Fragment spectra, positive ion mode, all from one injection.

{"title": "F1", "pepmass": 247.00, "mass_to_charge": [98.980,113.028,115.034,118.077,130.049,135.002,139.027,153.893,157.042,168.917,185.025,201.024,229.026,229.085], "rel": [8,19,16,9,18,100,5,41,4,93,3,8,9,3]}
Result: Reads as inorganic or metal-containing ion. A better scan would help confirm this. Estimated probability 0.78. RT 81 s.

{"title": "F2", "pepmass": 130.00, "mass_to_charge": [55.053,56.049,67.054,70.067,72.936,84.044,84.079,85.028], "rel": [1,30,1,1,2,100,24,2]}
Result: Reads as inorganic or metal-containing ion. A better scan would help confirm this. Estimated probability 0.78. RT 80 s.

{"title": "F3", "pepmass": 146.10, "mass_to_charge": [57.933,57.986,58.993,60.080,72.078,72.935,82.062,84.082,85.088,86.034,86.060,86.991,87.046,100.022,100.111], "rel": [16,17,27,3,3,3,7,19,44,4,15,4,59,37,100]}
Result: Reads as inorganic or metal-containing ion. A better scan would help confirm this. Estimated probability 0.78. RT 80 s.

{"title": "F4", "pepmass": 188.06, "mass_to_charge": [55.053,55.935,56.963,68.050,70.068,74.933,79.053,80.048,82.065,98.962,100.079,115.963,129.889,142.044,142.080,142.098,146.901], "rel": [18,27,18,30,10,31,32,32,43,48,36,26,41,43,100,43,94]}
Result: Reads as inorganic or metal-containing ion. A better scan would help confirm this. Estimated probability 0.78. RT 79 s.

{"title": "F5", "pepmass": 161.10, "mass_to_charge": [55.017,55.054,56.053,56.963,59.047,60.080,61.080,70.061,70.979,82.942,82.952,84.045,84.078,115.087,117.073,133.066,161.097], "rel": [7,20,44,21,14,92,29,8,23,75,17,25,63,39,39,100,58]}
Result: Reads as inorganic or metal-containing ion. A better scan would help confirm this. Estimated probability 0.78. RT 80 s.

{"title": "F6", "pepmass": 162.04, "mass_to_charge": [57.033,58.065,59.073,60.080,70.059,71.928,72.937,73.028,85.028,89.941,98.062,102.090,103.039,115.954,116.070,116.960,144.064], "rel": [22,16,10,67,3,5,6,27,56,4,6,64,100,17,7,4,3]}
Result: Unknown. RT 81 s.

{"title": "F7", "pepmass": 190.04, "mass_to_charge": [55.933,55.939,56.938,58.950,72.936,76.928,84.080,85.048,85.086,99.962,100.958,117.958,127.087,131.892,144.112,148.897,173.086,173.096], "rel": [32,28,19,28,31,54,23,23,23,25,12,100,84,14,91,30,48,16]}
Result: Reads as inorganic or metal-containing ion. A better scan would help confirm this. Estimated probability 0.78. RT 79 s.

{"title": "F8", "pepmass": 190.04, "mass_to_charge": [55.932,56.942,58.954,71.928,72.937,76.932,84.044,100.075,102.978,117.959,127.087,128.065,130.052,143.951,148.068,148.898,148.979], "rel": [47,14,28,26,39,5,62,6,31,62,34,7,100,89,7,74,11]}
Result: Reads as inorganic or metal-containing ion. A better scan would help confirm this. Estimated probability 0.78. RT 81 s.

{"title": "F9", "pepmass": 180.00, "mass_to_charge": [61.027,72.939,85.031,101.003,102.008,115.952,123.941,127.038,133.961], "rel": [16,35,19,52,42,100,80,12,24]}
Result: Reads as inorganic or metal-containing ion. A better scan would help confirm this. Estimated probability 0.78. RT 80 s.

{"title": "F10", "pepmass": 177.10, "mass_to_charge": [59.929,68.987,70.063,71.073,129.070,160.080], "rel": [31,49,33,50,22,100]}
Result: Reads as inorganic or metal-containing ion. A better scan would help confirm this. Estimated probability 0.78. RT 80 s.

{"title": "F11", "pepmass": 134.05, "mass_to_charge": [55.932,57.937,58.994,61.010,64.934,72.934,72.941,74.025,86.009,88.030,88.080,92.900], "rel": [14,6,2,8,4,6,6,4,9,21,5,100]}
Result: Reads as inorganic or metal-containing ion. Estimated probability 0.80. RT 82 s.

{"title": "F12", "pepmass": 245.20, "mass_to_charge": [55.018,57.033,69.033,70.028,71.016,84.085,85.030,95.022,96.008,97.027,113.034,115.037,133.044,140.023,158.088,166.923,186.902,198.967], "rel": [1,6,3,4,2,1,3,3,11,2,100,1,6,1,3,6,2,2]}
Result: Reads as inorganic or metal-containing ion. A better scan would help confirm this. Estimated probability 0.78. RT 81 s.

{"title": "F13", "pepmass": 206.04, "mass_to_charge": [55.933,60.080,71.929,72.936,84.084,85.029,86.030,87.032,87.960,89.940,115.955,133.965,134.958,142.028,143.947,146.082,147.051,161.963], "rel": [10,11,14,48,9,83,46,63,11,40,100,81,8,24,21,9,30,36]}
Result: Reads as inorganic or metal-containing ion. Estimated probability 0.80. RT 79 s.

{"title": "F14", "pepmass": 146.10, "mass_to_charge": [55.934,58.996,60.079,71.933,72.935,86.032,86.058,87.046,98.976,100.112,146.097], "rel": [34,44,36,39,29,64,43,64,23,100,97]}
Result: Reads as inorganic or metal-containing ion. A better scan would help confirm this. Estimated probability 0.78. RT 82 s.

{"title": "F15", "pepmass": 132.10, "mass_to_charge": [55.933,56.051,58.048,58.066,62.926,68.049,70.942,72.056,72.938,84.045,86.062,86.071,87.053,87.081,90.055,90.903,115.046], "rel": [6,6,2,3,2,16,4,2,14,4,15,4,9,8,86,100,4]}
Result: No annotation. RT 80 s.

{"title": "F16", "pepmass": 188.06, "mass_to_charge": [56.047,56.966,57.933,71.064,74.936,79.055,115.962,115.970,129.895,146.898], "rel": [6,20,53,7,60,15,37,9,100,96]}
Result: Reads as inorganic or metal-containing ion. Estimated probability 0.80. RT 81 s.

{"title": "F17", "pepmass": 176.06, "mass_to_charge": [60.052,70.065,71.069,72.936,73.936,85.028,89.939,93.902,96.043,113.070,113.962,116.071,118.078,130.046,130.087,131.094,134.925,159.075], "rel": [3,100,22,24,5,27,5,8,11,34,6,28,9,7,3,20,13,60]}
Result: Reads as inorganic or metal-containing ion. A better scan would help confirm this. Estimated probability 0.78. RT 81 s.

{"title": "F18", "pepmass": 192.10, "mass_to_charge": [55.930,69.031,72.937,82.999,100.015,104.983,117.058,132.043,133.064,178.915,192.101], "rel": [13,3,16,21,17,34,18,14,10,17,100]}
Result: Reads as inorganic or metal-containing ion. A better scan would help confirm this. Estimated probability 0.78. RT 82 s.

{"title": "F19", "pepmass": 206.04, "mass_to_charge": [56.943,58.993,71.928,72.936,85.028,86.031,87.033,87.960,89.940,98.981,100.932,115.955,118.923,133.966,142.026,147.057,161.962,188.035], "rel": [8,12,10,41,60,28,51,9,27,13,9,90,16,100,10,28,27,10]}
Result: Reads as inorganic or metal-containing ion. Estimated probability 0.80. RT 81 s.

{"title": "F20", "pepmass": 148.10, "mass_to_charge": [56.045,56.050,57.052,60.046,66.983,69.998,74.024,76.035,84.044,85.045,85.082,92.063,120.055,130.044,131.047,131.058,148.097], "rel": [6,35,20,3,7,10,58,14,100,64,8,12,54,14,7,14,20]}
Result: Reads as inorganic or metal-containing ion. A better scan would help confirm this. Estimated probability 0.78. RT 82 s.

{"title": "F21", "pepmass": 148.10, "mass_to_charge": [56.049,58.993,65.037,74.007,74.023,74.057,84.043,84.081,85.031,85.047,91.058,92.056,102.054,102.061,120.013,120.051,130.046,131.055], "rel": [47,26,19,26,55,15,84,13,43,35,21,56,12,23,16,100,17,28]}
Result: Reads as inorganic or metal-containing ion. A better scan would help confirm this. Estimated probability 0.78. The spectrum may be mixed. RT 79 s.

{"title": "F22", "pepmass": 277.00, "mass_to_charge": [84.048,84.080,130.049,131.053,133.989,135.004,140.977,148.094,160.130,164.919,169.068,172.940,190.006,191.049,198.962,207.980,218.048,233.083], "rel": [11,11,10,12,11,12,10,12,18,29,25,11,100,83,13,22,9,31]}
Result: Reads as inorganic or metal-containing ion. A better scan would help confirm this. Estimated probability 0.78. RT 80 s.

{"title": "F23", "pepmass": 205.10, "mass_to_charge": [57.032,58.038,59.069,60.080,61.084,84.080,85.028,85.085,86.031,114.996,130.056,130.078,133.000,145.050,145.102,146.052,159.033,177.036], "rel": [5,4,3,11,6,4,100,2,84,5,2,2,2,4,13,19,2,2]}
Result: Reads as inorganic or metal-containing ion. A better scan would help confirm this. Estimated probability 0.78. RT 80 s.

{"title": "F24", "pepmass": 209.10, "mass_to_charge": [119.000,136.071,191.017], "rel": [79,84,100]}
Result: Reads as inorganic or metal-containing ion. A better scan would help confirm this. Estimated probability 0.78. RT 81 s.

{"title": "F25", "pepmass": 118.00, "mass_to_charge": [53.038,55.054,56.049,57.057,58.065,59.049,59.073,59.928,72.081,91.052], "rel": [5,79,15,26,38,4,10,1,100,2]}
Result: Reads as inorganic or metal-containing ion. A better scan would help confirm this. Estimated probability 0.78. RT 80 s.

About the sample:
Species: Mus musculus
Instrument: ABI Sciex 5600 TripleTOF
Preparation in this study: Serum extracted with 4 volumes cold methanol with deuterated internal standards, dried, redissolved in 10% acetonitrile; reversed-phase UPLC BEH C18, ABI Sciex 5600 TripleTOF.
This injection: material: serum; treatment: PCB126; genotype: wild type
Title: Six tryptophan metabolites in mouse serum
